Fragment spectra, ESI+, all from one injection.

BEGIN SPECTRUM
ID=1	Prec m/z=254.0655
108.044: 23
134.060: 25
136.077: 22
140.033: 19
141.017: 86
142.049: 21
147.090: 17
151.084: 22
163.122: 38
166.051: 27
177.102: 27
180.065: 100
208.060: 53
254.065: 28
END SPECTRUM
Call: Ion formula probably C11H12NO6+. tR 1.4 min.

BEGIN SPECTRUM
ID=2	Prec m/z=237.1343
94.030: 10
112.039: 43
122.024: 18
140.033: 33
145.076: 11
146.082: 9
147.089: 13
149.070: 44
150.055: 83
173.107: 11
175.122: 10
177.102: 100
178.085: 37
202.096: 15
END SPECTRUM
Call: Ion formula probably C11H17N4O2+. This spectrum alone may not be enough to confirm it. tR 1.5 min.
Fragment ions: 112.039 C5H6NO2+; 122.024 C6H4NO2+; 140.033 C4H4N4O2+•; 145.076 C9H9N2+ (C2H8N2O2 lost); 149.070 C8H9N2O+ (C3H8N2O lost); 150.055 C8H8NO2+ (C3H9N3 lost); 177.102 C10H13N2O+ (CH4N2O lost); 178.085 C10H12NO2+ (CH5N3 lost); 202.096 C11H12N3O+ (H2O + NH3 lost)

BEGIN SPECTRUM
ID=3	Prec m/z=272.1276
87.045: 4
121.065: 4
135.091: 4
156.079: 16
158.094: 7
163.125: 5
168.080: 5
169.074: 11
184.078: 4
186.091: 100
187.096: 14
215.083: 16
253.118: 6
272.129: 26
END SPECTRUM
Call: Ion formula probably C16H18NO3+. tR 1.5 min.
Fragment ions: 121.065 C8H9O+; 156.079 C11H10N+; 168.080 C12H10N+; 169.074 C8H11NO3+•; 186.091 C12H12NO+ (C4H6O2 lost); 272.129 C16H18NO3+ precursor

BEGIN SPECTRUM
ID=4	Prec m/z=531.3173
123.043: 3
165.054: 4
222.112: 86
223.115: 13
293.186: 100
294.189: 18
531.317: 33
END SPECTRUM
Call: Likely Kukoamine A, O=C(CCc1ccc(O)c(O)c1)NCCCNCCCCNCCCNC(=O)CCc1ccc(O)c(O)c1 (C28H42N4O6, [M+H]+). tR 1.5 min.
Ranked candidates for C28H42N4O6 [M+H]+: Kukoamine A, O=C(CCc1ccc(O)c(O)c1)NCCCNCCCCNCCCNC(=O)CCc1ccc(O)c(O)c1 80%; Kukoamine B, NCCCN(CCCCNCCCNC(=O)CCc1ccc(O)c(O)c1)C(=O)CCc1ccc(O)c(O)c1 14%; other 6%
Fragment ions: 165.054 C9H9O3+; 222.112 C12H16NO3+; 293.186 C16H25N2O3+; 531.317 C28H43N4O6+ precursor

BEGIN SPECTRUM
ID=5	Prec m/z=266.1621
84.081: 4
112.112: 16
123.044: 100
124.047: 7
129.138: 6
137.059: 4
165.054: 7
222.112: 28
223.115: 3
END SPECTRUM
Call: By mass alone: 129.138 C7H17N2+, 112.112 C7H14N+. No confident formula. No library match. tR 1.5 min.

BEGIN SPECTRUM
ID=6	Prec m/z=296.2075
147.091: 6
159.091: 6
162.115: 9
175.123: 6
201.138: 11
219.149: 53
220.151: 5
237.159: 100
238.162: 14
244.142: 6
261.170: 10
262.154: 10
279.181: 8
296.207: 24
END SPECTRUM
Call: Ion formula probably C14H26N5O2+. tR 1.5 min.
Fragment ions: 159.091 C10H11N2+; 175.123 C11H15N2+; 201.138 C13H17N2+ (CH9N3O2 lost); 219.149 C13H19N2O+ (CH7N3O lost); 237.159 C13H21N2O2+ (CH5N3 lost); 261.170 C14H21N4O+ (H2O + NH3 lost); 279.181 C14H23N4O2+ (NH3 lost); 296.207 C14H26N5O2+ precursor

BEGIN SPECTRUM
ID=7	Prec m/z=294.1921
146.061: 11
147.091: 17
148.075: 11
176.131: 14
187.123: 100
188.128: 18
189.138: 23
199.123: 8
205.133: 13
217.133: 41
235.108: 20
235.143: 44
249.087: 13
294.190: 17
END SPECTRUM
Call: Likely formula C14H23N5O2 ([M+H]+, ion C14H24N5O2+). This scan alone may not settle the call. tR 1.6 min.
Fragment ions: 146.061 C9H8NO+; 148.075 C9H10NO+; 176.131 C11H16N2+•; 187.123 C12H15N2+; 189.138 C12H17N2+; 199.123 C13H15N2+ (CH9N3O2 lost); 205.133 C12H17N2O+ (C2H7N3O lost); 217.133 C13H17N2O+ (CH7N3O lost); 235.143 C13H19N2O2+ (CH5N3 lost); 294.190 C14H24N5O2+ precursor

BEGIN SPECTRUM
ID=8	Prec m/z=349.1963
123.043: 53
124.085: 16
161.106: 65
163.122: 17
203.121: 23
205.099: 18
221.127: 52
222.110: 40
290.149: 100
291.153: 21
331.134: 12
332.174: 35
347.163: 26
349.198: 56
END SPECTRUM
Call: No confident formula. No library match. tR 1.6 min.

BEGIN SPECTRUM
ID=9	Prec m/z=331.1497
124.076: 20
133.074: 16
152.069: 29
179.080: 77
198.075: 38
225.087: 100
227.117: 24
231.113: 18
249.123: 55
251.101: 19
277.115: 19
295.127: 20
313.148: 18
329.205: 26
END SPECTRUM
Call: Precursor loses 2 H2O to 295.127. By mass alone: 124.076 C7H10NO+. Tentative formulas, best first: C14H23N2O7+, score 0.25. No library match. tR 1.6 min.

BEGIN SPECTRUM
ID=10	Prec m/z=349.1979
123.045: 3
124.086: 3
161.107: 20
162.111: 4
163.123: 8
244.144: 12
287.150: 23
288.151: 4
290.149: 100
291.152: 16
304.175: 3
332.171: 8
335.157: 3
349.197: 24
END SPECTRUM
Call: By mass alone: 163.123 C10H15N2+, 161.107 C10H13N2+. Tentative formulas, best first: C16H25N6O3+, score 0.38. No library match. tR 1.7 min.

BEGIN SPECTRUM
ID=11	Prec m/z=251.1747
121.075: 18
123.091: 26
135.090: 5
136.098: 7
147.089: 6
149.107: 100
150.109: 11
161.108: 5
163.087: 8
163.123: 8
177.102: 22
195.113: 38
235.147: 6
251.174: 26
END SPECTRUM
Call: Likely formula C14H22N2O2 ([M+H]+, ion C14H23N2O2+). tR 1.7 min.
Ranked candidates for C14H22N2O2 [M+H]+: 4-[6-(dimethylamino)-3-pyridinyl]-2,2-dimethyloxan-4-ol, CN(C)c1ccc(C2(O)CCOC(C)(C)C2)cn1 13%; other 87%
Fragment ions: 121.075 C7H9N2+; 123.091 C7H11N2+; 149.107 C9H13N2+; 163.087 C9H11N2O+ (C5H12O lost); 163.123 C10H15N2+ (C4H8O2 lost); 177.102 C10H13N2O+ (C4H10O lost); 195.113 C10H15N2O2+ (C4H8 lost); 251.174 C14H23N2O2+ precursor

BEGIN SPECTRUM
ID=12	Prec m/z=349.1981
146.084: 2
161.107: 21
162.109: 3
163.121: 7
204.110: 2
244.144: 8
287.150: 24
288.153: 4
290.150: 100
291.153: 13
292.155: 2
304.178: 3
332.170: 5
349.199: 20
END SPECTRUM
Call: By mass alone: 161.107 C10H13N2+. Tentative formulas, best first: C16H25N6O3+, score 0.14. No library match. tR 1.7 min.

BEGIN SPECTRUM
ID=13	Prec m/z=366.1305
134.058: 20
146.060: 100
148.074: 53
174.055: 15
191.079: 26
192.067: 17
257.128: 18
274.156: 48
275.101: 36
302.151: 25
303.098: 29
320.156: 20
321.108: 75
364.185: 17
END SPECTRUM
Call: Precursor loses CH3NO to 321.108. Tentative formulas, best first: C16H20N3O7+, score 0.09. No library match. tR 1.8 min.

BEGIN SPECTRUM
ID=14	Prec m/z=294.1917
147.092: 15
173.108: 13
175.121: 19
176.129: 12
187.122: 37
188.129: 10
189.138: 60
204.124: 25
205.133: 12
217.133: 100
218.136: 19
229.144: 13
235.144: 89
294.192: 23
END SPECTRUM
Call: Likely formula C14H23N5O2 ([M+H]+, ion C14H24N5O2+). This scan alone may not settle the call. tR 1.8 min.
Fragment ions: 173.108 C11H13N2+; 175.121 C11H15N2+; 187.122 C12H15N2+; 189.138 C12H17N2+; 204.124 C10H14N5+ (C4H10O2 lost); 205.133 C12H17N2O+ (C2H7N3O lost); 217.133 C13H17N2O+ (CH7N3O lost); 229.144 C13H17N4+ (CH7NO2 lost); 235.144 C13H19N2O2+ (CH5N3 lost); 294.192 C14H24N5O2+ precursor

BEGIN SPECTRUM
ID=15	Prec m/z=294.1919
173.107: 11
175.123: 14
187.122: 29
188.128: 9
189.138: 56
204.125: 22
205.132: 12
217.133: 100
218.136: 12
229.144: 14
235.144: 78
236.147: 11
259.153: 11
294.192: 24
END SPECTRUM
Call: Likely formula C14H23N5O2 ([M+H]+, ion C14H24N5O2+). This scan alone may not settle the call. tR 1.8 min.
Fragment ions: 173.107 C11H13N2+; 175.123 C11H15N2+; 187.122 C12H15N2+; 189.138 C12H17N2+; 217.133 C13H17N2O+ (CH7N3O lost); 229.144 C13H17N4+ (CH7NO2 lost); 235.144 C13H19N2O2+ (CH5N3 lost); 259.153 C14H19N4O+ (H2O + NH3 lost); 294.192 C14H24N5O2+ precursor

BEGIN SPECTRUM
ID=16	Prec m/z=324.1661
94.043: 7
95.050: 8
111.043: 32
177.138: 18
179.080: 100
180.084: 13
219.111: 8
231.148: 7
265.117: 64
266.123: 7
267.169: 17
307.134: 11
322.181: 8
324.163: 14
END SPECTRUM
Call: By mass alone: 95.050 C6H7O+. No confident formula. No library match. tR 1.8 min.

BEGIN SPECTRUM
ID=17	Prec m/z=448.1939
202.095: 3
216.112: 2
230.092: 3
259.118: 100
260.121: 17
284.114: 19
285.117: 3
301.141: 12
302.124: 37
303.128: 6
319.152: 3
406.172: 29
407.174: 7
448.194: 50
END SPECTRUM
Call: [M+H]+ of C19H25N7O6; best candidate, uncertain: NC1=NC2NCC(CNc3ccc(C(=O)NC(CCC(=O)O)C(=O)O)cc3)NC2C(=O)N1. tR 1.8 min.
Ranked candidates for C19H25N7O6 [M+H]+: NC1=NC2NCC(CNc3ccc(C(=O)NC(CCC(=O)O)C(=O)O)cc3)NC2C(=O)N1 58%; other 42%
Fragment ions: 302.124 C14H16N5O3+; 406.172 C18H24N5O6+ (CH2N2 lost); 448.194 C19H26N7O6+ precursor

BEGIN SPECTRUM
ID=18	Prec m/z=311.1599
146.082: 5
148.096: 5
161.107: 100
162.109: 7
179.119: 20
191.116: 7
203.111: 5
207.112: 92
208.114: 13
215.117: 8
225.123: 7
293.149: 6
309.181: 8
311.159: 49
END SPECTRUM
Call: Precursor loses C5H8O4 to 179.119. Tentative formulas, best first: C15H23N2O5+, score 0.88. If right, neutral C15H22N2O5, [M+H]+. Assuming C15H23N2O5+: assigned ions: 293.149 C15H21N2O4+, 225.123 C11H17N2O3+, 215.117 C13H15N2O+, 207.112 C11H15N2O2+, 191.116 C11H15N2O+, 161.107 C10H13N2+, 148.096 C6H14NO3+, 146.082 C6H12NO3+. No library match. tR 1.9 min.

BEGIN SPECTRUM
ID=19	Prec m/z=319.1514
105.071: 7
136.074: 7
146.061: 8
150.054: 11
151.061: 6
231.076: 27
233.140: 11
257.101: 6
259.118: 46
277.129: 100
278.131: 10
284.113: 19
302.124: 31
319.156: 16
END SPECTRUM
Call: Ion formula probably C14H19N6O3+. tR 1.9 min.
Fragment ions: 105.071 C8H9+; 136.074 C8H10NO+; 150.054 C8H8NO2+; 151.061 C6H7N4O+; 231.076 C12H11N2O3+ (C2H8N4 lost); 233.140 C12H17N4O+ (C2H2N2O2 lost); 257.101 C13H13N4O2+ (CH6N2O lost); 259.118 C13H15N4O2+ (CH4N2O lost); 277.129 C13H17N4O3+ (CH2N2 lost); 284.113 C14H14N5O2+ (H2O + NH3 lost); 302.124 C14H16N5O3+ (NH3 lost)

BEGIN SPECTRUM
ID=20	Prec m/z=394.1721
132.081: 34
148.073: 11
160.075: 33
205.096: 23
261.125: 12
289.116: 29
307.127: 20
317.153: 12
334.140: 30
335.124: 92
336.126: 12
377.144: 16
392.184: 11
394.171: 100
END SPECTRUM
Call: Precursor loses NH3 to 377.144. By mass alone: 132.081 C9H10N+. No confident formula. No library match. tR 2.0 min.

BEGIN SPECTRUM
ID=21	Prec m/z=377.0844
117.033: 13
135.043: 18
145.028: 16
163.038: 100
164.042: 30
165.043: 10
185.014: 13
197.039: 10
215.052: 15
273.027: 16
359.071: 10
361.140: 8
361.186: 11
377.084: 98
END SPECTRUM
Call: [M+Na]+ of C16H18O9; best candidate, uncertain: Chlorogenic Acid, O=C(C=Cc1ccc(O)c(O)c1)OC1CC(O)(C(=O)O)CC(O)C1O. tR 2.0 min.
Ranked candidates for C16H18O9 [M+Na]+: Chlorogenic Acid, O=C(C=Cc1ccc(O)c(O)c1)OC1CC(O)(C(=O)O)CC(O)C1O 52%; Cryptochlorogenic acid, O=C(C=Cc1ccc(O)c(O)c1)OC1C(O)CC(O)(C(=O)O)CC1O 13%; 1-Caffeoylquinic acid, O=C(C=Cc1ccc(O)c(O)c1)OC1(C(=O)O)CC(O)C(O)C(O)C1 5%; other 30%
Fragment ions: 117.033 C8H5O+; 135.043 C8H7O2+; 145.028 C9H5O2+; 163.038 C9H7O3+; 215.052 C7H12NaO6+; 359.071 C16H16NaO8+ (H2O lost); 377.084 C16H18NaO9+ precursor

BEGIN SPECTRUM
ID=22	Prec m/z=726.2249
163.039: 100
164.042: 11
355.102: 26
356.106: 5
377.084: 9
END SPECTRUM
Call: [2M+NH4]+ of C16H18O9; a weak lead is Chlorogenic Acid, O=C(C=Cc1ccc(O)c(O)c1)OC1CC(O)(C(=O)O)CC(O)C1O or something close to it. Another ion of the same compound would help confirm this. tR 2.1 min.
Fragment ions: 163.039 C9H7O3+; 355.102 C16H19O9+; 377.084 C18H17O9+

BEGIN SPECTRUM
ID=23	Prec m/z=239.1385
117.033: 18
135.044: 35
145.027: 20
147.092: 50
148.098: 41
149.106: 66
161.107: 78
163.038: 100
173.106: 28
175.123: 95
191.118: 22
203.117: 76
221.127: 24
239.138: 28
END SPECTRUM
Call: Likely formula C12H18N2O3 ([M+H]+, ion C12H19N2O3+). tR 2.1 min.
Ranked candidates for C12H18N2O3 [M+H]+: OCC(O)C(O)Cc1cnc2c(n1)CCCC2 (in silico) 13%; Cc1cc(C2CC(O)C(CO)O2)c(C)nc1N 4%; other 83%
Fragment ions: 117.033 C8H5O+; 135.044 C8H7O2+; 161.107 C10H13N2+ (C2H6O3 lost); 173.106 C11H13N2+ (CH6O3 lost); 175.123 C11H15N2+ (CH2O2 + H2O lost); 191.118 C11H15N2O+ (CH4O2 lost); 203.117 C12H15N2O+ (2 H2O lost); 221.127 C12H17N2O2+ (H2O lost); 239.138 C12H19N2O3+ precursor

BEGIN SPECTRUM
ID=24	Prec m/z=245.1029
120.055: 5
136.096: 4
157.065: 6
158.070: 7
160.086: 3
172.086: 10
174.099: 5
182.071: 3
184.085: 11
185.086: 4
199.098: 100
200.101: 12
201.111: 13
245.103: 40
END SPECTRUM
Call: Likely formula C12H12N4O2 ([M+H]+, ion C12H13N4O2+). tR 2.2 min.
Fragment ions: 120.055 C6H6N3+; 158.070 C9H8N3+ (C3H5NO2 lost); 172.086 C10H10N3+ (C2H3NO2 lost); 199.098 C11H11N4+ (CH2O2 lost); 245.103 C12H13N4O2+ precursor

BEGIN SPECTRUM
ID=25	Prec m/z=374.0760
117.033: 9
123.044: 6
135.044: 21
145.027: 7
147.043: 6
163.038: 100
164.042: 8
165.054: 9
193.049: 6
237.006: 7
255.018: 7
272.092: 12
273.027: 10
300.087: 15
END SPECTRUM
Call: Reads as calcium adduct ion (CaC13H20NO9+). tR 2.2 min.

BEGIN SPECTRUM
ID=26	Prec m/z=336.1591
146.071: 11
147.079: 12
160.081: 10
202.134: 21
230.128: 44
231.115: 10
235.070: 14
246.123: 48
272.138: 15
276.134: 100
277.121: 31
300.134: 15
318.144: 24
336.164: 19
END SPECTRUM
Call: Reads as calcium adduct ion (CaC17H28O4+). tR 2.2 min.

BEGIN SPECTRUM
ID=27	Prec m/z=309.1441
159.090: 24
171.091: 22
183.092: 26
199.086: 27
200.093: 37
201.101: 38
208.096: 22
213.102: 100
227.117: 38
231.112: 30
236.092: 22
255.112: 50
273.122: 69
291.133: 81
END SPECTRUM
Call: Likely formula C15H20N2O5 ([M+H]+, ion C15H21N2O5+). This scan alone may not settle the call. tR 2.5 min.
Fragment ions: 159.090 C10H11N2+; 171.091 C11H11N2+; 183.092 C12H11N2+; 199.086 C12H11N2O+; 200.093 C12H12N2O+•; 201.101 C12H13N2O+; 208.096 C11H14NO3+; 213.102 C13H13N2O+ (C2H8O4 lost); 227.117 C14H15N2O+ (CH6O4 lost); 231.112 C13H15N2O2+ (C2H6O3 lost); 236.092 C12H14NO4+ (C3H7NO lost); 255.112 C15H15N2O2+ (3 H2O lost); 273.122 C15H17N2O3+ (2 H2O lost); 291.133 C15H19N2O4+ (H2O lost)

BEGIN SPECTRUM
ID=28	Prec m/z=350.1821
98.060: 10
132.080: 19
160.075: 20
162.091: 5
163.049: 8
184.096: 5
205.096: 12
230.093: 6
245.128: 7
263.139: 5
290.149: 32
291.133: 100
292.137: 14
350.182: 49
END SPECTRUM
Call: Likely formula C16H23N5O4 ([M+H]+, ion C16H24N5O4+). tR 2.5 min.
Fragment ions: 98.060 C5H8NO+; 132.080 C9H10N+; 160.075 C10H10NO+; 162.091 C10H12NO+; 163.049 C8H7N2O2+; 184.096 C9H14NO3+; 205.096 C11H13N2O2+; 230.093 C12H12N3O2+; 245.128 C14H17N2O2+; 263.139 C14H19N2O3+ (C2H5N3O lost); 290.149 C15H20N3O3+ (CH4N2O lost); 291.133 C15H19N2O4+ (CH5N3 lost); 350.182 C16H24N5O4+ precursor

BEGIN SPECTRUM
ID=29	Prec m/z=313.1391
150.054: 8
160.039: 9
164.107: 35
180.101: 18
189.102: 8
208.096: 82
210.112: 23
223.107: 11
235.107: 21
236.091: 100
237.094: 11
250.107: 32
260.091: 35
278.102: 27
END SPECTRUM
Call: Likely formula C14H20N2O6 ([M+H]+, ion C14H21N2O6+). tR 2.6 min.
Fragment ions: 150.054 C8H8NO2+; 160.039 C9H6NO2+; 164.107 C10H14NO+; 180.101 C10H14NO2+; 189.102 C11H13N2O+; 208.096 C11H14NO3+; 210.112 C11H16NO3+; 223.107 C11H15N2O3+ (C3H6O3 lost); 235.107 C12H15N2O3+ (C2H6O3 lost); 236.091 C12H14NO4+ (C2H7NO2 lost); 250.107 C13H16NO4+ (CH5NO2 lost); 260.091 C14H14NO4+ (2 H2O + NH3 lost); 278.102 C14H16NO5+ (H2O + NH3 lost)

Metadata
Sample origin: Solanum tuberosum
Instrument: maXis
Preparation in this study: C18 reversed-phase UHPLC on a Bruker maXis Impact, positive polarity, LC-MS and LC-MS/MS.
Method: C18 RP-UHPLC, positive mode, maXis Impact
Title: Food potato 2018
Repository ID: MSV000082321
